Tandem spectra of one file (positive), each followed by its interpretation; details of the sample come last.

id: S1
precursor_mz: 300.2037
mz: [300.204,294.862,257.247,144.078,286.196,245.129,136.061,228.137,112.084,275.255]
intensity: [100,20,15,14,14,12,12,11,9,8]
Formula: undetermined. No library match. Elutes at 1.6 min.

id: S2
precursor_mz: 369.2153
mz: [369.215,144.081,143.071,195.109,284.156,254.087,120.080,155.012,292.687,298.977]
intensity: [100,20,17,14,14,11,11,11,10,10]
Tentative composition C22H29N2O3+. Elutes at 1.6 min.

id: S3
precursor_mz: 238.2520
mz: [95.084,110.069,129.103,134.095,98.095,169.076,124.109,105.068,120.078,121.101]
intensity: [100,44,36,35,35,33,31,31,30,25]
Tentative composition C16H32N+. Some main peaks are unassigned, so the spectrum may be mixed. Elutes at 4.1 min.

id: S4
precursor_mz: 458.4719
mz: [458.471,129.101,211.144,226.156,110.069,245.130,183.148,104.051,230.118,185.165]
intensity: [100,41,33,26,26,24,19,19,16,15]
Formula: undetermined. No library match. Elutes at 4.1 min.

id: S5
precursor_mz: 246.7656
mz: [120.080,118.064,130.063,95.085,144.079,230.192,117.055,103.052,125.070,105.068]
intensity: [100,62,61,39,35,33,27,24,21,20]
Formula: undetermined. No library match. Elutes at 4.1 min.

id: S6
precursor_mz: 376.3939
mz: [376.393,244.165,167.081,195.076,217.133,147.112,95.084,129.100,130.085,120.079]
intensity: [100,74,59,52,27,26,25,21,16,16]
Formula: undetermined. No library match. Elutes at 4.1 min.

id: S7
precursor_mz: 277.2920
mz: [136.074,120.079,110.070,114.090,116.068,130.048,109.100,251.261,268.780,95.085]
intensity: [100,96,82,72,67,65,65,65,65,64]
Formula: undetermined. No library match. Elutes at 4.2 min.

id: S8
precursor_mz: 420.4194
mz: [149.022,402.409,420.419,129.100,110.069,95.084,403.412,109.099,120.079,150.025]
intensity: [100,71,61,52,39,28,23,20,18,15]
Precursor loses H2O to 402.409. Formula: undetermined. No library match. Elutes at 4.3 min.

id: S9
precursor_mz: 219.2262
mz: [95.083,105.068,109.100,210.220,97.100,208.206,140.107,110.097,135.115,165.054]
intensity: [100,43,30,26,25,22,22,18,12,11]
Formula: undetermined. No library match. Elutes at 4.3 min.

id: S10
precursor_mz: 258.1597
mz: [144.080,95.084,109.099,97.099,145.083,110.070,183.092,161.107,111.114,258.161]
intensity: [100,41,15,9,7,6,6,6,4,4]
Candidate ion formulas, none certain: C15H20N3O+ 0.75. The first would be C15H19N3O as [M+H]+. Assuming C15H20N3O+: fragment formulas: 161.107 C10H13N2+, 144.080 C10H10N+, 110.070 C5H8N3+, 109.099 C8H13+, 97.099 C7H13+, 95.084 C7H11+. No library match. Elutes at 4.4 min.

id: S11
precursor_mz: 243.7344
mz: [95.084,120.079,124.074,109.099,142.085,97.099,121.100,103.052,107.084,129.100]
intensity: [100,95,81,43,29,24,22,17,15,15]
Formula: undetermined. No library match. Elutes at 4.9 min.

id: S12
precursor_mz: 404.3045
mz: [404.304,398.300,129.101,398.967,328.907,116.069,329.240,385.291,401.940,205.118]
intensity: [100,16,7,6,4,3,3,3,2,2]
Small ions: 116.069 C5H10NO2+. Formula: undetermined. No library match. Elutes at 4.9 min.

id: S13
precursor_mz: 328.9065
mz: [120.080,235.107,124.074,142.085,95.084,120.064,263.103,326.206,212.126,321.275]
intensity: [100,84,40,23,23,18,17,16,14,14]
Small ions: 120.064 C4H10NO3+. Formula: undetermined. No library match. Elutes at 5.0 min.

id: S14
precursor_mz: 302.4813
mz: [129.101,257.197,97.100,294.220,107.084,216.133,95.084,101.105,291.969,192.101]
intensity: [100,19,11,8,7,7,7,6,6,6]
Small ions: 101.105 C5H13N2+, 97.100 C7H13+. Formula: undetermined. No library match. Elutes at 5.3 min.

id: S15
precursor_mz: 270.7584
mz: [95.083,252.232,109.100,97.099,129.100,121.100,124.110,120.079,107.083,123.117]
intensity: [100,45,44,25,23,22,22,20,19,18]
Formula: undetermined. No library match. Elutes at 5.6 min.

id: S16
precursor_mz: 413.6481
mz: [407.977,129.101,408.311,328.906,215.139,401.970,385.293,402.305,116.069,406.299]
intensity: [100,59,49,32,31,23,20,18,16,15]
Small ions: 116.069 C5H10NO2+. Formula: undetermined. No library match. Elutes at 5.8 min.

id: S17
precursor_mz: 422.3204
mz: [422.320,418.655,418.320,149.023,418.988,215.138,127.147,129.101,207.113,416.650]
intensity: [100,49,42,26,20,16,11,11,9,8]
Small ions: 127.147 C9H19+. Formula: undetermined. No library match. Elutes at 6.1 min.

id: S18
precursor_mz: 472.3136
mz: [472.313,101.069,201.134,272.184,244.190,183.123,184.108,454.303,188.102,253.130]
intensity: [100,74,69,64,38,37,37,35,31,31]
Precursor loses H2O to 454.303. Candidate ion formulas, none certain: C27H42N3O4+ 0.67; C25H43N3NaO4+ 0.10. The first would be C27H41N3O4 as [M+H]+. Assuming C27H42N3O4+: fragment formulas: 454.303 C27H40N3O3+, 272.184 C14H26NO4+, 253.130 C16H17N2O+, 244.190 C13H26NO3+, 188.102 C7H14N3O3+, 101.069 C4H9N2O+. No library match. Elutes at 6.1 min.

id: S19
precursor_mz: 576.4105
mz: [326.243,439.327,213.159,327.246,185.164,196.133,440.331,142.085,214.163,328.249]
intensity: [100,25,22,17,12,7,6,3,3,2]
label: [null,null,null,null,"C10H21N2O+","C11H18NO2+",null,null,null,null]
C31H54N5O5+; most likely C31H53N5O5 as [M+H]+. No structure assigned. Likely class: Carboxylic acids and derivatives. Confidence 0.79. Elutes at 6.2 min.
Chance of each structure for C31H53N5O5 [M+H]+: CNC(C(=O)NC(C(=O)N(C)C(C(=O)N(C)C(C(=O)NCCc1ccc(O)cc1)C(C)C)C(C)C)C(C)C)C(C)C, p=0.22 | CNC(C(=O)NC(C(=O)N(C)C(C(=O)N(C)C(C(=O)NCCc1ccccc1O)C(C)C)C(C)C)C(C)C)C(C)C (in silico), p=0.06 | other, p=0.72

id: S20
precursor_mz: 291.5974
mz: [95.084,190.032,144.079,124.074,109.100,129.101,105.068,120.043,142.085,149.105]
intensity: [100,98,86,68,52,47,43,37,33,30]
Formula: undetermined. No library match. Elutes at 6.3 min.

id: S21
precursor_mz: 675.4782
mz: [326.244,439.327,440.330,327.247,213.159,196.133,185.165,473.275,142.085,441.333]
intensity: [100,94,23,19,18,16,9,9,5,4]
label: [null,null,null,null,null,"C11H18NO2+","C10H21N2O+","C25H37N4O5+","C7H12NO2+",null]
Tentative composition C36H63N6O6+. Confidence 0.58. Elutes at 6.4 min.

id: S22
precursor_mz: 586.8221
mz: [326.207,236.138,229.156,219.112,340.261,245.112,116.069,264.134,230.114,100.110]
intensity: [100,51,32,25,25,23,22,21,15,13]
Small ions: 116.069 C5H10NO2+, 100.110 C6H14N+. Formula: undetermined. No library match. Elutes at 6.4 min.

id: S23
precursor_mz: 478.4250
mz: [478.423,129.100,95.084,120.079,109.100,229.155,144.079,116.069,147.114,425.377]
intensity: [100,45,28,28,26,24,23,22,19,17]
Small ions: 116.069 C5H10NO2+. Formula: undetermined. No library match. Elutes at 6.5 min.

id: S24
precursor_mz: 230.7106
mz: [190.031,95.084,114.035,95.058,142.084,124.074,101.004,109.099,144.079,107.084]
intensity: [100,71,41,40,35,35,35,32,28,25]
Formula: undetermined. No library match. Elutes at 6.5 min.

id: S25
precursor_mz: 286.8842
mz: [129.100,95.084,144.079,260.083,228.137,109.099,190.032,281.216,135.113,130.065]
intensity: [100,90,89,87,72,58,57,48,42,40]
Formula: undetermined. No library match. Elutes at 6.5 min.

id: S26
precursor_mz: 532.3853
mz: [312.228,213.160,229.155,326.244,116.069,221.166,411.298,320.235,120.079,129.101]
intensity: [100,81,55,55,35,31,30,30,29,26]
Small ions: 116.069 C5H10NO2+. Formula: undetermined. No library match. Elutes at 6.5 min.

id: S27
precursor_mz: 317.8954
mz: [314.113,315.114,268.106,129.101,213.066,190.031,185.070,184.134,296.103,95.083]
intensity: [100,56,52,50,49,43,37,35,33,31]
Formula: undetermined. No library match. Elutes at 6.7 min.

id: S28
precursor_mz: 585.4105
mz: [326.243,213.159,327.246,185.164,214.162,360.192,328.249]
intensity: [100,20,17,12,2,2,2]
label: [null,null,null,"C10H21N2O+",null,null,null]
Tentatively CNC(C(=O)NC(C(=O)N(C)C(C(=O)NC(C(=O)NCCc1c[nH]c2ccccc12)C(C)C)C(C)C)C(C)C)C(C)C or a related isomer (C32H52N6O4, [M+H]+). Confidence 0.57. Elutes at 6.7 min.
Chance of each structure for C32H52N6O4 [M+H]+: CNC(C(=O)NC(C(=O)N(C)C(C(=O)NC(C(=O)NCCc1c[nH]c2ccccc12)C(C)C)C(C)C)C(C)C)C(C)C, p=0.57 | other, p=0.43

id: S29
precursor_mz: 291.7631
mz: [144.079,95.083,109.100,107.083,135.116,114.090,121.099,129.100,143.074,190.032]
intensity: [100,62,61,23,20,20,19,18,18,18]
Formula: undetermined. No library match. Elutes at 6.8 min.

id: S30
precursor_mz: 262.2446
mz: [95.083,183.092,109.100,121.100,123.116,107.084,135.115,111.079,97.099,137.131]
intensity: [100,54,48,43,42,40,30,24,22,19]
Formula: undetermined. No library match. Elutes at 7.0 min.

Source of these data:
Organism: Xenorhabdus
Mass spectrometer: impact
Preparation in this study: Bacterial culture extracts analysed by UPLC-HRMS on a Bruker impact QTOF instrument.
Study: Xenorhabdus Photorhabdus GoetheUni
